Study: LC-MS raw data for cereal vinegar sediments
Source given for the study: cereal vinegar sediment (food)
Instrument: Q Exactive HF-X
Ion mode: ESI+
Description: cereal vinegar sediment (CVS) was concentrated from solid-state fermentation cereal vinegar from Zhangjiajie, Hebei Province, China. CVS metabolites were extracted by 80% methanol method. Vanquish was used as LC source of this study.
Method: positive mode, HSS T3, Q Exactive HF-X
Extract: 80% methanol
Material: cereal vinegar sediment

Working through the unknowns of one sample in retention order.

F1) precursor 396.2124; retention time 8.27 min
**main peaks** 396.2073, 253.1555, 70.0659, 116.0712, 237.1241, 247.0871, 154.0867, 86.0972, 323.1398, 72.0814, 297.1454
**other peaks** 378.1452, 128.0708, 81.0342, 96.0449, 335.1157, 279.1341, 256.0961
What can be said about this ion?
Low-mass fragments fit 154.0867 C8H12NO2+, 128.0708 C6H10NO2+, 116.0712 C5H10NO2+, 96.0449 C5H6NO+, 86.0972 C5H12N+, 81.0342 C5H5O+, 72.0814 C4H10N+, 70.0659 C4H8N+. Formula candidates: C19H30N3O6+ 0.86. If right, neutral C19H29N3O6, [M+H]+. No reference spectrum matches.

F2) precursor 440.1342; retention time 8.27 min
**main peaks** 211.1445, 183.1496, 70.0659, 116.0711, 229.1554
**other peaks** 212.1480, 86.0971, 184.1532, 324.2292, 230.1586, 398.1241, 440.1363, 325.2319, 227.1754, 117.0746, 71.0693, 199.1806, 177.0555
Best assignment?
Low-mass fragments fit 116.0711 C5H10NO2+, 86.0971 C5H12N+, 70.0659 C4H8N+. No formula scored well. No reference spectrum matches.

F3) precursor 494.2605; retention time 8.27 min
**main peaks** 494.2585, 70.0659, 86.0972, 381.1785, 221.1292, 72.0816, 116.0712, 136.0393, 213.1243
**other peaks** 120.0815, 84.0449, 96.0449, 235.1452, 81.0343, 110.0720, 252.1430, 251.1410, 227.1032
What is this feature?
Low-mass fragments fit 120.0815 C8H10N+, 116.0712 C5H10NO2+, 96.0449 C5H6NO+, 86.0972 C5H12N+, 84.0449 C4H6NO+, 81.0343 C5H5O+, 72.0816 C4H10N+, 70.0659 C4H8N+. No formula scored well. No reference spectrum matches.
